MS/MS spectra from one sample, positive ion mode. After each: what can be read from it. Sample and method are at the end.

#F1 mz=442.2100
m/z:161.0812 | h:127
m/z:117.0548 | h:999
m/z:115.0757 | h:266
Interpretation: Low-mass fragments fit 161.0812 C7H13O4+, 117.0548 C5H9O3+, 115.0757 C6H11O2+. Retention 410 s.

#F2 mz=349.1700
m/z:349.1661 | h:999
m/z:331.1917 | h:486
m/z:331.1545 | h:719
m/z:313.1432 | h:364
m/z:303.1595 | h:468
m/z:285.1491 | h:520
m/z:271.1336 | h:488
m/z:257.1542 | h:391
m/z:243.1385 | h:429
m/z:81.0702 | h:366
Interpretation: Probably not a sample metabolite as such: calcium adduct ion, CaC15H32NO3Cl+. Retention 410 s.

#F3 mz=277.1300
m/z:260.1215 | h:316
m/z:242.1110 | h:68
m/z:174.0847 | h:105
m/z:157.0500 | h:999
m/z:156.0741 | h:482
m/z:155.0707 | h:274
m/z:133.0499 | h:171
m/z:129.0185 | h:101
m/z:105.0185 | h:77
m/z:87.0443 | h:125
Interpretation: Peaks explained: 157.0500 C7H9O4+, 155.0707 C8H11O3+, 133.0499 C5H9O4+, 87.0443 C4H7O2+. Tentatively Triethyl citrate, CCOC(=O)CC(O)(CC(=O)OCC)C(=O)OCC or a related isomer (C12H20O7, [M+H]+). Retention 411 s.
Structure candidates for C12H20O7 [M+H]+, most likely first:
  Triethyl citrate, CCOC(=O)CC(O)(CC(=O)OCC)C(=O)OCC 20%
  other 80%

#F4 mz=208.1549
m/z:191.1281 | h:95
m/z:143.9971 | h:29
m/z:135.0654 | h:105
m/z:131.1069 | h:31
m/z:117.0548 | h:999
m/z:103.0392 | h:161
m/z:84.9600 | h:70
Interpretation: Assigned ions: 191.1281 C9H19O4+, 135.0654 C5H11O4+, 103.0392 C4H7O3+. Ion C9H22NO4+, likely [M+NH4]+ of C9H18O4; structure open. Some main peaks are unassigned, so the spectrum may be mixed. Retention 416 s.

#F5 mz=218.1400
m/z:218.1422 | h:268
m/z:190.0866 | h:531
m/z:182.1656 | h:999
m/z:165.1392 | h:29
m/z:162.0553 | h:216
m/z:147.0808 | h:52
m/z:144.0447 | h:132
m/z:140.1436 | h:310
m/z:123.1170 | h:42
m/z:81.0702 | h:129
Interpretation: Fragments: 182.1656 C10H20N3+, 140.1436 C9H18N+. Ion C10H21ClN3+, likely [M+H]+ of C10H20ClN3; structure open. Retention 418 s.

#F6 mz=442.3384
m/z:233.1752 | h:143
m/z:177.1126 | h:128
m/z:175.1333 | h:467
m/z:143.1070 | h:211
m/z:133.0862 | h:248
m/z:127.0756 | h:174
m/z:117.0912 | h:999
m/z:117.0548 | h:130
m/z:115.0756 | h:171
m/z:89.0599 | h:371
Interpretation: Ion C21H48NO8+, likely [M+NH4]+ of C21H44O8; structure open. A better scan would help confirm this. Retention 421 s.

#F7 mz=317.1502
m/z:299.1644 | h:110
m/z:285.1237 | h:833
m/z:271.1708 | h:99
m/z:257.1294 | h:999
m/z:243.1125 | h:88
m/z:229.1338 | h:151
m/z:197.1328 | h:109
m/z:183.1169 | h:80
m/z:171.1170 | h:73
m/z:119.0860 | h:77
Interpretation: Fragment formulas: 285.1237 C16H17N2O3+, 257.1294 C15H17N2O2+, 229.1338 C14H17N2O+. Ion C17H21N2O4+, likely [M+H]+ of C17H20N2O4; structure open. Retention 422 s.

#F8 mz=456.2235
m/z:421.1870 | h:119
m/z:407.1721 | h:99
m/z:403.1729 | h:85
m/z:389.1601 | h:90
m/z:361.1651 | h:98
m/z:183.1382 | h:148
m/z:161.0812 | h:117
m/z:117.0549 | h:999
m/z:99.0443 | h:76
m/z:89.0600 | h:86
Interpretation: Fragment formulas: 421.1870 C22H29O8+, 407.1721 C21H27O8+, 361.1651 C20H25O6+, 183.1382 C11H19O2+, 161.0812 C7H13O4+, 117.0549 C5H9O3+. Ion C22H34NO9+, likely [M+NH4]+ of C22H30O9; structure open. Retention 423 s.

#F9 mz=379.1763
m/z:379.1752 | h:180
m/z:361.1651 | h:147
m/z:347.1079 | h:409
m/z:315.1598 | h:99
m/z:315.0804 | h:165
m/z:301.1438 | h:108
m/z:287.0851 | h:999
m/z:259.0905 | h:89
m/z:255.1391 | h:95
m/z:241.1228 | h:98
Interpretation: Fragment formulas: 361.1651 C20H25O6+, 315.1598 C19H23O4+, 301.1438 C18H21O4+, 241.1228 C16H17O2+. Ion C20H27O7+, likely [M+H]+ of C20H26O7; structure open. Some main peaks are unassigned, so the spectrum may be mixed. Retention 427 s.

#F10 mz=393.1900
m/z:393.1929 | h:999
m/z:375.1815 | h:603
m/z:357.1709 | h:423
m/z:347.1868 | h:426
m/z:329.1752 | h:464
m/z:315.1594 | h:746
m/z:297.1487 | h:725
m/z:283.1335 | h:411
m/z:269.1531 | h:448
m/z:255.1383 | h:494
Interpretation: Peaks explained: 375.1815 C21H27O6+, 315.1594 C19H23O4+, 297.1487 C19H21O3+, 255.1383 C17H19O2+. Ion C21H29O7+, likely [M+H]+ of C21H28O7; structure open. Retention 428 s.

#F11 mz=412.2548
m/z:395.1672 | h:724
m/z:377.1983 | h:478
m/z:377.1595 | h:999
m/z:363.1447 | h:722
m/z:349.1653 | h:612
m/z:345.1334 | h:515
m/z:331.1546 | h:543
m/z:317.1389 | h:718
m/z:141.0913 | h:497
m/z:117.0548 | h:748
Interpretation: Composition C18H38NO9+; not identified further. A better scan would help confirm this. Some main peaks are unassigned, so the spectrum may be mixed. Retention 429 s.

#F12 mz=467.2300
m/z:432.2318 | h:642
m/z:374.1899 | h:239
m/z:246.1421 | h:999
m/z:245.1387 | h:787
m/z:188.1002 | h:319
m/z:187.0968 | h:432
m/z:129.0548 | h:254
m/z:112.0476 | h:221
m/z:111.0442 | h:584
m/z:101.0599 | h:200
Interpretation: Low-mass fragments fit 129.0548 C6H9O3+, 111.0442 C6H7O2+, 101.0599 C5H9O2+. Retention 433 s.

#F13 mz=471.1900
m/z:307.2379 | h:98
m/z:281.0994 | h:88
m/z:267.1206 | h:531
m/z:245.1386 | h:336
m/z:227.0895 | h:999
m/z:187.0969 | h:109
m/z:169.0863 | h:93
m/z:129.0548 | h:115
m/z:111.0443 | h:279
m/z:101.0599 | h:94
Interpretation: Low-mass fragments fit 169.0863 C9H13O3+, 129.0548 C6H9O3+, 111.0443 C6H7O2+, 101.0599 C5H9O2+. Retention 434 s.

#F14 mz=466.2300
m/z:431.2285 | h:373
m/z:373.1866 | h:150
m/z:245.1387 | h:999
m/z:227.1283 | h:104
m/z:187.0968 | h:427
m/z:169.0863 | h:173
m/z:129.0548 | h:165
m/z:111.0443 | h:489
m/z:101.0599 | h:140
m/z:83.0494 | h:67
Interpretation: Main product ions: 245.1387 C12H21O5+, 187.0968 C9H15O4+, 169.0863 C9H13O3+, 111.0443 C6H7O2+. Ion formula probably C20H36NO11+. Retention 434 s.
Structure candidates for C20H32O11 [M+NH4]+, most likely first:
  CC(O)CC(=O)OC(C)CC(=O)OC(C)CC(=O)OC(C)CC(=O)OC(C)CC(=O)O 36%
  other 64%

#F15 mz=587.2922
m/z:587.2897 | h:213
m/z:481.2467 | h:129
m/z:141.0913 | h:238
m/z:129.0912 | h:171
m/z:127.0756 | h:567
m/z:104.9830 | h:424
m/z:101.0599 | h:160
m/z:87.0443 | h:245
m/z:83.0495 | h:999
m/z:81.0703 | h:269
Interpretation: Low-mass fragments fit 141.0913 C8H13O2+, 127.0756 C7H11O2+, 87.0443 C4H7O2+, 83.0495 C5H7O+, 81.0703 C6H9+. Retention 437 s.

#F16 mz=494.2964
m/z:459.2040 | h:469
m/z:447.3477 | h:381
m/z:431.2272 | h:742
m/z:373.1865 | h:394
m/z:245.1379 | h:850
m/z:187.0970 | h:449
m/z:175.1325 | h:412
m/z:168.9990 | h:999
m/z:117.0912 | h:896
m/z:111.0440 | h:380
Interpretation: Ion formula probably C23H44NO10+. A better scan would help confirm this. Retention 439 s.

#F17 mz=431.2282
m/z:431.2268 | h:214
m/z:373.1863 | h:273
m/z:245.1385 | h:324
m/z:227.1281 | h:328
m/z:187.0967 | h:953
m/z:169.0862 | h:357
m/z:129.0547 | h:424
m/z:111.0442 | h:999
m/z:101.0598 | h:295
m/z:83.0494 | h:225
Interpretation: Peaks explained: 245.1385 C12H21O5+, 227.1281 C12H19O4+, 187.0967 C9H15O4+, 169.0862 C9H13O3+, 129.0547 C6H9O3+, 111.0442 C6H7O2+. Ion C21H35O9+, likely [M+H]+ of C21H34O9; structure open. Retention 439 s.

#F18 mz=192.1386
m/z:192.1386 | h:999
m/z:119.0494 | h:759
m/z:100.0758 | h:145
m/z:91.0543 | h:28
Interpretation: Peaks explained: 119.0494 C8H7O+, 100.0758 C5H10NO+. [M+H]+ of C12H17NO; best candidate, uncertain: DEET, CCN(CC)C(=O)c1cccc(C)c1. Likely class: Benzene and substituted derivatives. Retention 443 s.
Structure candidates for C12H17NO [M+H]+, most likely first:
  DEET, CCN(CC)C(=O)c1cccc(C)c1 52%
  other 48%

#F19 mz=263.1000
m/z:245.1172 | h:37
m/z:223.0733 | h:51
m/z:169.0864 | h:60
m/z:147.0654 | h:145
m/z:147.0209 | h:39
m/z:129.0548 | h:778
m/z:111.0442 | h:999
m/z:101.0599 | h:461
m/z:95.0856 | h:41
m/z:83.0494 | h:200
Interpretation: Low-mass fragments fit 147.0654 C6H11O4+, 129.0548 C6H9O3+, 111.0442 C6H7O2+, 101.0599 C5H9O2+, 83.0494 C5H7O+. Retention 446 s.

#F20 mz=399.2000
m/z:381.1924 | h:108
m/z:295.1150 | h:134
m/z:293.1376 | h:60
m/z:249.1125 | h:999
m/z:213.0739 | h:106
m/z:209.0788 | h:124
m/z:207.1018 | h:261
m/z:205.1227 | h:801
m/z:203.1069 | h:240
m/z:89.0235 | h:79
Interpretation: Low-mass fragments fit 89.0235 C3H5O3+. Retention 448 s.

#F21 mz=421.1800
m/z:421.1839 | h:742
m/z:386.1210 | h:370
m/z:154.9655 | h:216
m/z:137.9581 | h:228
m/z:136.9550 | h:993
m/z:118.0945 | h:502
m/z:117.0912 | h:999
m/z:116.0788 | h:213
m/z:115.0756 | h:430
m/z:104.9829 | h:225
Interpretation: Low-mass fragments fit 117.0912 C6H13O2+, 115.0756 C6H11O2+. Retention 449 s.

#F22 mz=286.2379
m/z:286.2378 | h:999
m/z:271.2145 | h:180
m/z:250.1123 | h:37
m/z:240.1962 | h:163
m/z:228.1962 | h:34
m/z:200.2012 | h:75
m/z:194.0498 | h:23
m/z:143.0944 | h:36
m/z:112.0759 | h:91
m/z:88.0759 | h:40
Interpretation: Ion formula probably C16H32NO3+. Retention 456 s.

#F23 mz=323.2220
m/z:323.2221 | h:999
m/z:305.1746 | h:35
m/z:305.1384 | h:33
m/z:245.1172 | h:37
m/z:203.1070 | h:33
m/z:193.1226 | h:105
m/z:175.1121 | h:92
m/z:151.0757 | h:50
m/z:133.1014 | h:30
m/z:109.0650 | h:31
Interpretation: Composition C19H31O4+; not identified further. A better scan would help confirm this. Retention 458 s.

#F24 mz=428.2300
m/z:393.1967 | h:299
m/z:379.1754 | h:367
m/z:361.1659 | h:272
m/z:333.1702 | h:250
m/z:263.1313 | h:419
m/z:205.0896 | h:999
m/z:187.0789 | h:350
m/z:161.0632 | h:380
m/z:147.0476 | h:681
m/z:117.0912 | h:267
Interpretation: Ion formula probably C21H34NO8+. A better scan would help confirm this. Retention 461 s.

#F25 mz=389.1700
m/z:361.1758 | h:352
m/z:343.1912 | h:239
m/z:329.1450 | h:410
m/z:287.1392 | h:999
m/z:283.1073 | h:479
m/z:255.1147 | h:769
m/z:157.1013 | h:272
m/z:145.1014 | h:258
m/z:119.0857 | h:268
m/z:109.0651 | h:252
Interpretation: Ion C20H25N2O6+, likely [M+H]+ of C20H24N2O6; structure open. A better scan would help confirm this. Retention 462 s.

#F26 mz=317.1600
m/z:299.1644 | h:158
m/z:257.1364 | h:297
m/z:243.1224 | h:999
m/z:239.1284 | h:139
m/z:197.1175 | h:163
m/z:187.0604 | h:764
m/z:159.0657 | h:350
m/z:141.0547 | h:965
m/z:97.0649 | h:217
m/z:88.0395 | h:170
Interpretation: Peaks explained: 243.1224 C12H19O5+, 141.0547 C7H9O3+. Ion C15H25O7+, likely [M+H]+ of C15H24O7; structure open. Retention 464 s.

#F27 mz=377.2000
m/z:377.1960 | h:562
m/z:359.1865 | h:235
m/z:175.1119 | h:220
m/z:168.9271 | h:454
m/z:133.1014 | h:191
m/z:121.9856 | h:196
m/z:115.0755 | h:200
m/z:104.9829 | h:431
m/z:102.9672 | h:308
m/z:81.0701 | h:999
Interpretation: Probably not a sample metabolite as such: calcium adduct ion, CaC17H36NO3Cl+. Retention 464 s.

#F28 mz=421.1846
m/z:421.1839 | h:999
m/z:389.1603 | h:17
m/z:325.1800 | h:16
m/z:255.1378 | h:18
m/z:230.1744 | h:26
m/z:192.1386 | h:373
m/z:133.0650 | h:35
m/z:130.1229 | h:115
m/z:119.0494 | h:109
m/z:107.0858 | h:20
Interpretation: Low-mass fragments fit 130.1229 C7H16NO+, 107.0858 C8H11+. Retention 468 s.

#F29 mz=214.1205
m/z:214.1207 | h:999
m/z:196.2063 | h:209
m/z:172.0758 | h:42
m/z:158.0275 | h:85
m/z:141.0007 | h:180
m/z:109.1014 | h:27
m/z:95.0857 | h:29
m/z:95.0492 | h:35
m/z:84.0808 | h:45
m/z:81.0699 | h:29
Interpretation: Composition C12H17NNaO+; not identified further. This ion alone may not settle the call. Retention 469 s.

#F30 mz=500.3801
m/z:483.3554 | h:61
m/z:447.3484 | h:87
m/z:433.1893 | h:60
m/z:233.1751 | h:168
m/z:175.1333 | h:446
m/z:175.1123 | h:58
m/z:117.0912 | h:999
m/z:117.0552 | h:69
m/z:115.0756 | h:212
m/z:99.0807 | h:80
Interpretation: Peaks explained: 233.1751 C12H25O4+, 175.1333 C9H19O3+, 117.0912 C6H13O2+, 117.0552 C5H9O3+, 115.0756 C6H11O2+, 99.0807 C6H11O+. Likely PPG (8), CC(O)COC(C)COC(C)COC(C)COC(C)COC(C)COC(C)COC(C)CO (C24H50O9, [M+NH4]+). Retention 471 s.
Structure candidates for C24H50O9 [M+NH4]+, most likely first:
  PPG (8), CC(O)COC(C)COC(C)COC(C)COC(C)COC(C)COC(C)COC(C)CO 73%
  OCCCOCCCOCCCOCCCOCCCOCCCOCCCOCCCO 5%
  CC(O)COC(C)COC(C)COC(C)COCC(C)OCC(C)OCC(C)OCC(C)O 4%
  other 18%

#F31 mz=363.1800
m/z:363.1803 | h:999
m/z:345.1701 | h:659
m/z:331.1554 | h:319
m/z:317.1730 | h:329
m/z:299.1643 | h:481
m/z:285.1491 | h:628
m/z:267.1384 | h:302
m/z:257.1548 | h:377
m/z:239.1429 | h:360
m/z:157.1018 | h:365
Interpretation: Fragment formulas: 345.1701 C20H25O5+, 299.1643 C19H23O3+, 285.1491 C18H21O3+, 257.1548 C17H21O2+, 239.1429 C17H19O+, 157.1018 C12H13+. Ion C20H27O6+, likely [M+H]+ of C20H26O6; structure open. Retention 475 s.

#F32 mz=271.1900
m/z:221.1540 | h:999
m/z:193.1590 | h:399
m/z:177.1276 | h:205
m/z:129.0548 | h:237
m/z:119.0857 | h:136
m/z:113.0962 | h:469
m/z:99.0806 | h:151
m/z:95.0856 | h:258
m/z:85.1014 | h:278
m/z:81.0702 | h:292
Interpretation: Fragments: 221.1540 C14H21O2+, 193.1590 C13H21O+, 113.0962 C7H13O+. Ion C15H27O4+, likely [M+H]+ of C15H26O4; structure open. Retention 481 s.

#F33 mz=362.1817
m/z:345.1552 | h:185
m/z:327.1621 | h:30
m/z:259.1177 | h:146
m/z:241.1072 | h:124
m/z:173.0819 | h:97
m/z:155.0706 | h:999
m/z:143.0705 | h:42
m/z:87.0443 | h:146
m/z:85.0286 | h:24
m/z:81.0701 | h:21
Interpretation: Main product ions: 345.1552 C16H25O8+, 259.1177 C12H19O6+, 241.1072 C12H17O5+, 173.0819 C8H13O4+, 155.0706 C8H11O3+, 87.0443 C4H7O2+. [M+NH4]+ of C16H24O8; best candidate, uncertain: CC1CC(=O)OC(C)CC(=O)OC(C)CC(=O)OC(C)CC(=O)O1. Retention 487 s.
Structure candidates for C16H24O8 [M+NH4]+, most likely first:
  CC1CC(=O)OC(C)CC(=O)OC(C)CC(=O)OC(C)CC(=O)O1 59%
  other 41%

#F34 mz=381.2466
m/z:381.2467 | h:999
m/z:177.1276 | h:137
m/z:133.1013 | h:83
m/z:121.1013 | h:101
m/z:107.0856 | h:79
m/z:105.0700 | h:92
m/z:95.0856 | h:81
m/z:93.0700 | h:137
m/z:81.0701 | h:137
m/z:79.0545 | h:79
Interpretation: Formula candidates: C22H37O3S+ 0.56. Under C22H37O3S+: main product ions: 177.1276 C12H17O+, 93.0700 C7H9+, 81.0701 C6H9+. Retention 491 s.

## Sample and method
Source given for the study: environmental samples
Instrument: Q Exactive
Preparation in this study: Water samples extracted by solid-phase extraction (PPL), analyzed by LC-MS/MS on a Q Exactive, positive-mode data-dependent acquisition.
Setting: coral reef, Moorea
Extract: solid-phase extraction (PPL)
Material: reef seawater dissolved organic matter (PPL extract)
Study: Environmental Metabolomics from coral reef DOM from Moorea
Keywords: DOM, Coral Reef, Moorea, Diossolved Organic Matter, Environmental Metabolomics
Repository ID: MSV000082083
